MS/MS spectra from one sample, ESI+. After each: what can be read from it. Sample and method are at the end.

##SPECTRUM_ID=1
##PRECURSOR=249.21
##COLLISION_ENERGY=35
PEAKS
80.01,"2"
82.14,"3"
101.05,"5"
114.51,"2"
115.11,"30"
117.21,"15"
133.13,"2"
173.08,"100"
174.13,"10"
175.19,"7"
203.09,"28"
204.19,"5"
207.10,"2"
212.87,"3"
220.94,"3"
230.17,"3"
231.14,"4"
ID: Tentative composition C13H29O4+. This spectrum alone may not be enough to confirm it. The spectrum may be mixed. RT = 321 s

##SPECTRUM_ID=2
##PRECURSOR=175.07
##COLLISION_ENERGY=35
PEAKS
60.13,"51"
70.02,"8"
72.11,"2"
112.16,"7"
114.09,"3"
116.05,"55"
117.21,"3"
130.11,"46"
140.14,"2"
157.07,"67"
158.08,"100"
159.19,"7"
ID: Tentative composition C6H11N2O4+. This spectrum alone may not be enough to confirm it. The spectrum may be mixed. RT = 352 s

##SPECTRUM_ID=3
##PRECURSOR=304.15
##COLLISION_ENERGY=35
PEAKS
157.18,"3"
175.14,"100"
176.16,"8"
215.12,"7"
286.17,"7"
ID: Tentative composition C12H22N3O6+. This spectrum alone may not be enough to confirm it. RT = 427 s

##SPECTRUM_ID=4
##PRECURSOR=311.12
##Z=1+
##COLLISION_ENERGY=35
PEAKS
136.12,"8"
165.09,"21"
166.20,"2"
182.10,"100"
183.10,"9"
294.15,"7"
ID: [M+H]+ of C14H18N2O6; best candidate, uncertain: Glutamyltyrosine, NC(CCC(=O)NC(Cc1ccc(O)cc1)C(=O)O)C(=O)O. This spectrum alone may not be enough to confirm it. RT = 846 s.
Ranked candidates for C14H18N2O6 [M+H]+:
  Glutamyltyrosine, NC(CCC(=O)NC(Cc1ccc(O)cc1)C(=O)O)C(=O)O 0.65
  not listed 0.35

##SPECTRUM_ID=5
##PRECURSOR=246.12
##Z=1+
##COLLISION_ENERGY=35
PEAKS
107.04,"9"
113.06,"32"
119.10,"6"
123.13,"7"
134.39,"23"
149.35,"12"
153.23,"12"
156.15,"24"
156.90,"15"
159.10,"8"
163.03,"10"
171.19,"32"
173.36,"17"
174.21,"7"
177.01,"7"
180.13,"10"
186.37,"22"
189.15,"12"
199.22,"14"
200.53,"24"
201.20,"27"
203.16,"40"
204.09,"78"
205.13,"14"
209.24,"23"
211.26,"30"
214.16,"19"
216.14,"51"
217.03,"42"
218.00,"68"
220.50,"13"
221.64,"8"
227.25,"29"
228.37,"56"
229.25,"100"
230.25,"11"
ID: Tentative composition C13H16N3O2+. This spectrum alone may not be enough to confirm it. The spectrum may be mixed. RT = 974 s

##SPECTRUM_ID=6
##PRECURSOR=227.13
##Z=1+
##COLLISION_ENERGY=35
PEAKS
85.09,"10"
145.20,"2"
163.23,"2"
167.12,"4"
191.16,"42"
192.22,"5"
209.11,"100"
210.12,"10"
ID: Tentative composition C12H19O4+. This spectrum alone may not be enough to confirm it. RT = 1075 s

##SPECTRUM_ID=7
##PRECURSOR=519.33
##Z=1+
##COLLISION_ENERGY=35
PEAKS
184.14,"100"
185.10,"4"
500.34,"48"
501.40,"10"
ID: Tentative composition C30H47O7+. This spectrum alone may not be enough to confirm it. RT = 2235 s

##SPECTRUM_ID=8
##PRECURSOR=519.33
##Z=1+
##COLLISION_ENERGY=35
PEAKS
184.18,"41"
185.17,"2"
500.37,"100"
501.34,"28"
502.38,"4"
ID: Tentative composition C30H47O7+. This spectrum alone may not be enough to confirm it. RT = 2285 s

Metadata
Species named by the depositors: Glycine max
MS platform: LTQ-FT (Thermo Fisher Scientific)
Run details: organism: Glycine max; cultivar: Koitozairai; tissue: green seed
Dataset: Comparison of seed metabolites among soybean varieties
